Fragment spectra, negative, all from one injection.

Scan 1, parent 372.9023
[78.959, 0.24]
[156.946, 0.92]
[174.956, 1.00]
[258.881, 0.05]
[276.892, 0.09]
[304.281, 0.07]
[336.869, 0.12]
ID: Reads as inorganic or metal-containing ion. Estimated probability 0.80. RT = 11.8 min Energy setting: 40.

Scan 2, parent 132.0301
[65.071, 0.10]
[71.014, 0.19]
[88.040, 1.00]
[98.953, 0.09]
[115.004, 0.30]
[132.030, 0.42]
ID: [M-H]- of C4H7NO4; probably Aspartic acid, NC(CC(=O)O)C(=O)O or a near isomer. Likely class: Carboxylic acids and derivatives. Estimated probability 0.87. RT = 11.9 min Energy setting: 40.
Fragment ions: 71.014 = C3H3O2- (loss of CH3NO2) | 88.040 = C3H6NO2- (loss of CO2) | 115.004 = C4H3O4- (loss of NH3) | 132.030 = C4H6NO4- precursor
Chance of each structure for C4H7NO4 [M-H]-: Aspartic acid, NC(CC(=O)O)C(=O)O, p=0.48 | none of these, p=0.52

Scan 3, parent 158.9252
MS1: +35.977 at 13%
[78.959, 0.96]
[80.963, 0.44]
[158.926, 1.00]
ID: Reads as inorganic or metal-containing ion. Estimated probability 0.80. RT = 11.9 min Energy setting: 40.

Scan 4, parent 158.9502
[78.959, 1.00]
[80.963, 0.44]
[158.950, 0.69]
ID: Reads as inorganic or metal-containing ion. Estimated probability 0.80. The spectrum may be mixed. RT = 11.9 min Energy setting: 40.

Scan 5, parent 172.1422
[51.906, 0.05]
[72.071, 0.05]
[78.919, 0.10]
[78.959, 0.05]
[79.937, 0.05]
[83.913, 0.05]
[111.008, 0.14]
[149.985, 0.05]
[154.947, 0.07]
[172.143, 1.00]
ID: The ion is C10H19O2-. The selected precursor is its M+1 isotope peak. RT = 11.9 min Energy setting: 40.

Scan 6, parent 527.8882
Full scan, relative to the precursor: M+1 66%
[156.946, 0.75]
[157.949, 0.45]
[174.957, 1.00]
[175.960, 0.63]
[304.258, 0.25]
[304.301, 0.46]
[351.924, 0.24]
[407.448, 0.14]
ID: Reads as inorganic or metal-containing ion. Estimated probability 0.80. RT = 11.9 min Energy setting: 40.

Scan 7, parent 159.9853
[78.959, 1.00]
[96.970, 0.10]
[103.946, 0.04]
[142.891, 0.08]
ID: Reads as inorganic or metal-containing ion. Estimated probability 0.65. RT = 11.9 min Energy setting: 40.

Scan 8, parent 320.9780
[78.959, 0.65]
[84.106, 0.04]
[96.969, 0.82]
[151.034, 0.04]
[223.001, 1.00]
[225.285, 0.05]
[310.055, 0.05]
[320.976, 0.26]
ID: Best ion formula, uncertain: C6H11O11P2-. Estimated probability 0.84. RT = 11.9 min Energy setting: 40.
Fragment ions: 78.959 = O3P- | 96.969 = H2O4P- | 223.001 = C6H8O7P- (loss of H3PO4) | 320.976 = C6H11O11P2- precursor

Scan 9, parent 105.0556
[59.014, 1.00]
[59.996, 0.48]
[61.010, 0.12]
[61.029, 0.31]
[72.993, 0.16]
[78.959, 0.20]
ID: Tentatively Diethylene glycol, OCCOCCO or a related isomer (C4H10O3, [M-H]-). Likely class: Organooxygen compounds. Estimated probability 0.51. RT = 12.0 min Energy setting: 40.
Fragment ions: 59.014 = C2H3O2- (loss of C2H6O) | 61.029 = C2H5O2- (loss of C2H4O)
Chance of each structure for C4H10O3 [M-H]-: Diethylene glycol, OCCOCCO, p=0.49 | none of these, p=0.51

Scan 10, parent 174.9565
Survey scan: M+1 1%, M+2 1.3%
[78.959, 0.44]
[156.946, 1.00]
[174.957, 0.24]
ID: Likely Medronic acid, O=P(O)(O)CP(=O)(O)O (CH6O6P2, [M-H]-). Likely class: Organic phosphonic acids and derivatives. Estimated probability 0.81. RT = 12.0 min Energy setting: 40.
Fragment ions: 78.959 = O3P- metaphosphate | 156.946 = CH3O5P2- (loss of H2O) | 174.957 = CH5O6P2- precursor
Chance of each structure for CH6O6P2 [M-H]-: Medronic acid, O=P(O)(O)CP(=O)(O)O, p=0.81 | none of these, p=0.19

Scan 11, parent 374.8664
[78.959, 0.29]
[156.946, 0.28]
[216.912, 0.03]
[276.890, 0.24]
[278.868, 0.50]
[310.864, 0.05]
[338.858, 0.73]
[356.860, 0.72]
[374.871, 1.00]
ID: Reads as inorganic or metal-containing ion. Estimated probability 0.80. The spectrum may be mixed. RT = 12.0 min Energy setting: 40.

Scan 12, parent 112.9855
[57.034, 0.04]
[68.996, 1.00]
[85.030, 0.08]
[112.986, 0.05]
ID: Likely Trifluoroacetic acid, O=C(O)C(F)(F)F (C2HF3O2, [M-H]-). Likely class: Carboxylic acids and derivatives. Estimated probability 0.82. The spectrum may be mixed. RT = 12.0 min Energy setting: 40.
Fragment ions: 68.996 = CF3- (loss of CO2) | 112.986 = C2F3O2- precursor
Chance of each structure for C2HF3O2 [M-H]-: Trifluoroacetic acid, O=C(O)C(F)(F)F, p=0.82 | none of these, p=0.18

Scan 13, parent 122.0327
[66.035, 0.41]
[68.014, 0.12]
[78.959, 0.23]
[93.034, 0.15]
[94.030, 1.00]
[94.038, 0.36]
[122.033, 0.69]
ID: Losses from the precursor: CO to 94.038. No formula scored well. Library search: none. RT = 12.0 min Energy setting: 40.

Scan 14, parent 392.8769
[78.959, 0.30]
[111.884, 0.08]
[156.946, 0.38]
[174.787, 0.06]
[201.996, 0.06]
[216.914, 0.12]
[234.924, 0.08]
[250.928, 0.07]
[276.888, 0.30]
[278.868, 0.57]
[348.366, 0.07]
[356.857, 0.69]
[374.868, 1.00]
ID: Reads as inorganic or metal-containing ion. Estimated probability 0.80. RT = 12.0 min Energy setting: 40.

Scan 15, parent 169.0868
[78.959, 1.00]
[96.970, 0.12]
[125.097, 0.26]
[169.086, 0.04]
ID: Best ion formula, uncertain: C9H13O3-. Some main peaks are unassigned, so the spectrum may be mixed. The spectrum may be mixed. RT = 12.0 min Energy setting: 40.

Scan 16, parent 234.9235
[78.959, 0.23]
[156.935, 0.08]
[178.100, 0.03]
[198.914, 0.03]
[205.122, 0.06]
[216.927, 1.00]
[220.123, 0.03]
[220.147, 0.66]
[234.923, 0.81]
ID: Reads as inorganic or metal-containing ion. Estimated probability 0.80. The spectrum may be mixed. RT = 12.1 min Energy setting: 40.

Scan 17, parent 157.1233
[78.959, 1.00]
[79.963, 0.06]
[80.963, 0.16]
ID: Best ion formula, uncertain: C9H17O2-. Some main peaks are unassigned, so the spectrum may be mixed. The spectrum may be mixed. RT = 12.1 min Energy setting: 40.

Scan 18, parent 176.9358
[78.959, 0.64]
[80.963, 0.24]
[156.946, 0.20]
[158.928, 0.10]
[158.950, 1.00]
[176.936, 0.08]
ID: Reads as inorganic or metal-containing ion. Estimated probability 0.80. The spectrum may be mixed. RT = 12.1 min Energy setting: 40.

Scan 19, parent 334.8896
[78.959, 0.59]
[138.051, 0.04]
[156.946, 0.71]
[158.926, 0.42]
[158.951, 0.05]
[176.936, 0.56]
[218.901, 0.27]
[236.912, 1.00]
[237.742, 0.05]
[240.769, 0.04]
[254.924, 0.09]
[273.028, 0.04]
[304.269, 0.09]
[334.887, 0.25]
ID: Reads as inorganic or metal-containing ion. Estimated probability 0.80. RT = 12.1 min Energy setting: 40.

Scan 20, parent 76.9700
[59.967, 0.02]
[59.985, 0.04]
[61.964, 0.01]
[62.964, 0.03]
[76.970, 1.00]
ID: Reads as inorganic or metal-containing ion. Estimated probability 0.80. RT = 12.1 min Energy setting: 40.

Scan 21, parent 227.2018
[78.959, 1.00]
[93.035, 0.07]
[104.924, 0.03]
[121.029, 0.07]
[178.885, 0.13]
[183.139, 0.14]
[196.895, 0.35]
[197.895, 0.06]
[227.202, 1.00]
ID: Best ion formula, uncertain: C14H27O2-. Some main peaks are unassigned, so the spectrum may be mixed. RT = 12.1 min Energy setting: 40.

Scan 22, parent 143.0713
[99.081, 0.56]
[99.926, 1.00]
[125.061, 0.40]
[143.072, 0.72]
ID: The ion is C7H11O3-. The spectrum may be mixed. RT = 12.1 min Energy setting: 40.

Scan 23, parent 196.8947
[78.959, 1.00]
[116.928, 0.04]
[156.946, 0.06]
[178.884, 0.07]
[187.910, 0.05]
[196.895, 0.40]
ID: Reads as inorganic or metal-containing ion. Estimated probability 0.80. The spectrum may be mixed. RT = 12.1 min Energy setting: 40.

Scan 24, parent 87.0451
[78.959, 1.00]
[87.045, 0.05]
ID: Best ion formula, uncertain: C4H7O2-. Some main peaks are unassigned, so the spectrum may be mixed. The spectrum may be mixed. RT = 12.1 min Energy setting: 40.

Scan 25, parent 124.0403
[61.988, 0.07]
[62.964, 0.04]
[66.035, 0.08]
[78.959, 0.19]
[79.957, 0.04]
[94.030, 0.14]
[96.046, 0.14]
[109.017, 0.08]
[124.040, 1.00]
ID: The ion is C6H6NO2-. Estimated probability 1.00. RT = 12.1 min Energy setting: 40.
Fragment ions: 66.035 = C4H4N- (loss of C2H2O2) | 94.030 = C5H4NO- (loss of CH2O) | 96.046 = C5H6NO- (loss of CO) | 109.017 = C5H3NO2-• | 124.040 = C6H6NO2- precursor

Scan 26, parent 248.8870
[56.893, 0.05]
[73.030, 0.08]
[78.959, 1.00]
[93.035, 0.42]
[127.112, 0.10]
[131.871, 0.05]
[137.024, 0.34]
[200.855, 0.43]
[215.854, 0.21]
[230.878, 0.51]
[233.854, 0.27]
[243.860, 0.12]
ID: Reads as inorganic or metal-containing ion. Estimated probability 0.80. The spectrum may be mixed. RT = 12.1 min Energy setting: 40.

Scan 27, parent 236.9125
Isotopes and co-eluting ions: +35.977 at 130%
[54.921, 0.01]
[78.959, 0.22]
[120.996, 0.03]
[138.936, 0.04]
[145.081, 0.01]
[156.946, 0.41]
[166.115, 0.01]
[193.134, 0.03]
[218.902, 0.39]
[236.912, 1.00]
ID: Reads as inorganic or metal-containing ion. Estimated probability 0.80. RT = 12.1 min Energy setting: 40.

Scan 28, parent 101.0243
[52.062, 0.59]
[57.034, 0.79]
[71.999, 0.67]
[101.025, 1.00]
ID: The ion is C4H5O3-. The spectrum may be mixed. RT = 12.1 min Energy setting: 40.

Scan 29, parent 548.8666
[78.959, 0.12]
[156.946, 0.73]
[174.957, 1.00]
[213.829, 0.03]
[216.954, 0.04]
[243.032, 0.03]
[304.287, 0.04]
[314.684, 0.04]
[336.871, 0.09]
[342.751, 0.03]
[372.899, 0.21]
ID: Reads as inorganic or metal-containing ion. Estimated probability 0.80. RT = 12.1 min Energy setting: 40.

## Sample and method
Instrument: Thermo Q Exactive HF-X Orbitrap
Method: data-dependent MS/MS, negative mode
Run type: pooled QC
Run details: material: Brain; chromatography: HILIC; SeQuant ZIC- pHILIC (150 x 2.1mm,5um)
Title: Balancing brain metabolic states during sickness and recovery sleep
